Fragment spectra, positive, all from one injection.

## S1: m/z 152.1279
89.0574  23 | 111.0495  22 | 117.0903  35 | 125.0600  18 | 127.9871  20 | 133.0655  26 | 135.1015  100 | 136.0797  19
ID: Ion formula probably C6H18NO3+. (p = 0.77). Retention time: 103 s.
Peaks:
  135.1015 C6H15O3+ (NH3 lost)
  117.0903 C6H13O2+ (H2O + NH3 lost)
Candidates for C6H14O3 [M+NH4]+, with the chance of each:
  2-(2-Ethoxyethoxy)ethanol, CCOCCOCCO, p=0.30
  none of these, p=0.70

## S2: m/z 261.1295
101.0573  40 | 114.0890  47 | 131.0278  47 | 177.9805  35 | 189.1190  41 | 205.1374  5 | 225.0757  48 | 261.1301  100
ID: Ion formula probably C10H22NaO6+. Another ion of the same compound would help confirm this. Retention time: 110 s.

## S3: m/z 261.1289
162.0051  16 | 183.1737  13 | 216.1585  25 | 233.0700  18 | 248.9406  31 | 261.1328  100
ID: Ion formula probably C10H22NaO6+. Another ion of the same compound would help confirm this. Retention time: 116 s.

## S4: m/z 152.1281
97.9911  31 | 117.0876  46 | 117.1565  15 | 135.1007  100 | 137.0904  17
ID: Ion formula probably C6H18NO3+. Retention time: 116 s.

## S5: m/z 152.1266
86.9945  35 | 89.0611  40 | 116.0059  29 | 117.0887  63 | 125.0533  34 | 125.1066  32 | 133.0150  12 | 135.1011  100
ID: Neutral losses: H2O + NH3 to 117.0887. Low-mass fragments fit 135.1011 C6H15O3+. Retention time: 119 s.

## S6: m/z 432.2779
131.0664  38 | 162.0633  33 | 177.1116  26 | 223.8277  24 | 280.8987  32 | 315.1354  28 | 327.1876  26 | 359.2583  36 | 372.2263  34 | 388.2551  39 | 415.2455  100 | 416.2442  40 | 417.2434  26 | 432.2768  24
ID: Ion formula probably C18H42NO10+. This scan alone may not settle the call. Retention time: 126 s.

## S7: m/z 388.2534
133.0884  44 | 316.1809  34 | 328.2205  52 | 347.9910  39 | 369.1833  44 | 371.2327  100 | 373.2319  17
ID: Ion formula probably C16H38NO9+. This scan alone may not settle the call. Much of the strong signal is not assigned to this ion. Retention time: 126 s.

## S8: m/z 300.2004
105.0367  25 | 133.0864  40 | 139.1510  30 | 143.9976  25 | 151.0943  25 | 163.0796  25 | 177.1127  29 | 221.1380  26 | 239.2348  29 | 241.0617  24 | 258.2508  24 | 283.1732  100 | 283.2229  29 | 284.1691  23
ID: Ion formula probably C12H30NO7+. This scan alone may not settle the call. Much of the strong signal is not assigned to this ion. Retention time: 129 s.

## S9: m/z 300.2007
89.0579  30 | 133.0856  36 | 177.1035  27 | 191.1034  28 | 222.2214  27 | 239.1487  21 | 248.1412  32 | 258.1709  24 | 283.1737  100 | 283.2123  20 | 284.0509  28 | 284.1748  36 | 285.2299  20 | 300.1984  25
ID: Ion formula probably C12H30NO7+. This scan alone may not settle the call. Much of the strong signal is not assigned to this ion. Retention time: 130 s.

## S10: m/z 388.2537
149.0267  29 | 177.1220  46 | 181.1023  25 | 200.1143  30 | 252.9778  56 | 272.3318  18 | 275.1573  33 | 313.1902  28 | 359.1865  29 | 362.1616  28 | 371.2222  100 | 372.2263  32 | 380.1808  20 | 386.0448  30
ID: Ion formula probably C16H38NO9+. This scan alone may not settle the call. Retention time: 130 s.

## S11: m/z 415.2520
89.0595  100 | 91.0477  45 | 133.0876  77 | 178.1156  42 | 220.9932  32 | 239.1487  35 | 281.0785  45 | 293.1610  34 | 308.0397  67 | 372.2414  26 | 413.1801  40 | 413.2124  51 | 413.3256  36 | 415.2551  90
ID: Ion formula C18H39O10+; adduct and structure open. This scan alone may not settle the call. Much of the strong signal is not assigned to this ion. Retention time: 130 s.

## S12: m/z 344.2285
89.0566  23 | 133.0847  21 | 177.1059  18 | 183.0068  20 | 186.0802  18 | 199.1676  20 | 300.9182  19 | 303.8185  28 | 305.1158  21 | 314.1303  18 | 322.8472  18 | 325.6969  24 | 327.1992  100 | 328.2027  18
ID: Ion formula C14H34NO8+; adduct and structure open. This scan alone may not settle the call. Much of the strong signal is not assigned to this ion. Retention time: 133 s.

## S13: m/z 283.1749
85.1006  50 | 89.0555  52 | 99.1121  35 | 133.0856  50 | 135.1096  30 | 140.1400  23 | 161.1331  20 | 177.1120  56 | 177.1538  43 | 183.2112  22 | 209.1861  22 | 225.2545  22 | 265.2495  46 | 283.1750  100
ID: [M+H]+ of C12H26O7; a weak lead is Hexaethylene glycol, OCCOCCOCCOCCOCCOCCO or something close to it. Much of the strong signal is not assigned to this ion. Retention time: 134 s.

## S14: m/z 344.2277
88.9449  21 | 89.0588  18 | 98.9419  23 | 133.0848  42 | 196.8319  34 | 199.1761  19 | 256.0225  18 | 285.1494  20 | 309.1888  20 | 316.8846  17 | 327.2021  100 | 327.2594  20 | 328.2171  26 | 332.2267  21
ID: Ion formula C14H34NO8+; adduct and structure open. This scan alone may not settle the call. Much of the strong signal is not assigned to this ion. Retention time: 134 s.

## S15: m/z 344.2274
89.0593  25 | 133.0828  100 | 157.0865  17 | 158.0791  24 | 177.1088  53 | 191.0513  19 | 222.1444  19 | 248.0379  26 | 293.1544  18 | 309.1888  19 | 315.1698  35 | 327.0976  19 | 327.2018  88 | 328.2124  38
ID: Ion formula C14H34NO8+; adduct and structure open. This scan alone may not settle the call. Much of the strong signal is not assigned to this ion. Retention time: 135 s.

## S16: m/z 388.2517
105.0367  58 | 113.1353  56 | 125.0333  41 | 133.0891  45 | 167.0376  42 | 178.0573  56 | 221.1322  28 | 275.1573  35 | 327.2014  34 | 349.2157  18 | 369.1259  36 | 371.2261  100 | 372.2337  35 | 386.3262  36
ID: Ion formula probably C16H38NO9+. This scan alone may not settle the call. Retention time: 136 s.

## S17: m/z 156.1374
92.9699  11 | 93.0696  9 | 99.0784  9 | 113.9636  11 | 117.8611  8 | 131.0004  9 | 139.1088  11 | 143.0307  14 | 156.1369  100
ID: Ion formula probably C9H18NO+. This scan alone may not settle the call. Retention time: 137 s.

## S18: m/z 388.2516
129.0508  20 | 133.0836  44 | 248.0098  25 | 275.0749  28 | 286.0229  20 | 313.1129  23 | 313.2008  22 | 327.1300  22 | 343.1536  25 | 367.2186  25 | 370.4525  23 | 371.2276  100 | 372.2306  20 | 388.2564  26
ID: Ion formula probably C16H38NO9+. This scan alone may not settle the call. Much of the strong signal is not assigned to this ion. Retention time: 138 s.

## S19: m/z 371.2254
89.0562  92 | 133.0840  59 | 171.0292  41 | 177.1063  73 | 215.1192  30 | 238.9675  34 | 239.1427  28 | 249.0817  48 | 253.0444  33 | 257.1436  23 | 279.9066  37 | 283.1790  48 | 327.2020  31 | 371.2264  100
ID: Ion formula C16H35O9+; adduct and structure open. This scan alone may not settle the call. Much of the strong signal is not assigned to this ion. Retention time: 144 s.

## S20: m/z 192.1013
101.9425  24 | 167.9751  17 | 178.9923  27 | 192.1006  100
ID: Ion formula probably C11H14NO2+. Retention time: 144 s.

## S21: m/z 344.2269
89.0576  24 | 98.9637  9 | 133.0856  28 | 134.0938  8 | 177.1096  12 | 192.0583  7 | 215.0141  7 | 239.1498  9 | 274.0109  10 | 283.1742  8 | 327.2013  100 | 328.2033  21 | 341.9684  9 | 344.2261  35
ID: Ion formula probably C14H34NO8+. Another ion of the same compound would help confirm this. (p = 0.55). Retention time: 145 s.
Peaks:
  344.2261 C14H34NO8+ (precursor)
  327.2013 C14H31O8+ (NH3 lost)
  283.1742 C12H27O7+ (C2H7NO lost)
  239.1498 C10H23O6+
  133.0856 C6H13O3+

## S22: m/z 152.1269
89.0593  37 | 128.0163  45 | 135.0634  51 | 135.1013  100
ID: Ion formula probably C6H18NO3+. This scan alone may not settle the call. (p = 0.64). Retention time: 146 s.
Peaks:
  135.1013 C6H15O3+ (NH3 lost)
  89.0593 C4H9O2+ (C2H9NO lost)
Candidates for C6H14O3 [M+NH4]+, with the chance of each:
  2-(2-Ethoxyethoxy)ethanol, CCOCCOCCO, p=0.21
  none of these, p=0.79

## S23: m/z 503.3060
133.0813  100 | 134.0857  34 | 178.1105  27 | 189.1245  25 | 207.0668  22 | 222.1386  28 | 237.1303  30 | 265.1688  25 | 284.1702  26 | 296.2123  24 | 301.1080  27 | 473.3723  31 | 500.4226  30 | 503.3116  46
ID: Ion formula C22H47O12+; adduct and structure open. This scan alone may not settle the call. Much of the strong signal is not assigned to this ion. Retention time: 149 s.

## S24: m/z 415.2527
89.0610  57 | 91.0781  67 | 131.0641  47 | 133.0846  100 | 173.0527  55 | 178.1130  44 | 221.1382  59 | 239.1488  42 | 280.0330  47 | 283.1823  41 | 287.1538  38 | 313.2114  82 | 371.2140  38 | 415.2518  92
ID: Ion formula probably C18H39O10+. This scan alone may not settle the call. Much of the strong signal is not assigned to this ion. Retention time: 150 s.

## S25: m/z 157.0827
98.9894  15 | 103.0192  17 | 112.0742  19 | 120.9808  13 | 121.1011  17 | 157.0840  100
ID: Ion formula probably C6H14NaO3+. Another ion of the same compound would help confirm this. Retention time: 152 s.

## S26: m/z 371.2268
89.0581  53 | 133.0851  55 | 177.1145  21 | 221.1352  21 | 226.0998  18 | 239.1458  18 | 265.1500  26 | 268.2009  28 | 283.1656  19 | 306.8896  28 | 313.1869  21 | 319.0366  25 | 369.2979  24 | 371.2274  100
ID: Ion formula C16H35O9+; adduct and structure open. This scan alone may not settle the call. Much of the strong signal is not assigned to this ion. Retention time: 154 s.

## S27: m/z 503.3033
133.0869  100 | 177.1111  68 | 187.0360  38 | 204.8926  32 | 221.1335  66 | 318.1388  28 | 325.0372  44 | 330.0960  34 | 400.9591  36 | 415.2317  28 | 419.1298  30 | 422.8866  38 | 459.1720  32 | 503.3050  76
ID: Likely undecaethylene glycol, OCCOCCOCCOCCOCCOCCOCCOCCOCCOCCOCCO (C22H46O12, [M+H]+). Much of the strong signal is not assigned to this ion. Retention time: 154 s.

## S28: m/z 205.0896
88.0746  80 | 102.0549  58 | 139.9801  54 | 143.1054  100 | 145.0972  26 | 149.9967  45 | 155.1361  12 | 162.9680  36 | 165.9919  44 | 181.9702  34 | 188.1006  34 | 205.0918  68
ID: No annotation. Retention time: 154 s.

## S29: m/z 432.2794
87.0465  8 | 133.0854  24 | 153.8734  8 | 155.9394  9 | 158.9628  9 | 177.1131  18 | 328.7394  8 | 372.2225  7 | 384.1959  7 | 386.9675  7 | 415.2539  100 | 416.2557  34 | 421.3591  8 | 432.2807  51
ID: Ion formula probably C18H42NO10+. Another ion of the same compound would help confirm this. (p = 0.81). Retention time: 155 s.
Peaks:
  432.2807 C18H42NO10+ (precursor)
  415.2539 C18H39O10+ (NH3 lost)
  372.2225 C15H34NO9+ (C3H8O lost)
  177.1131 C8H17O4+
  133.0854 C6H13O3+

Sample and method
Species named by the depositors: Homo sapiens
MS platform: maXis
Method: UPLC-Q-TOF maXis positive mode
Material: personal beauty product
Study: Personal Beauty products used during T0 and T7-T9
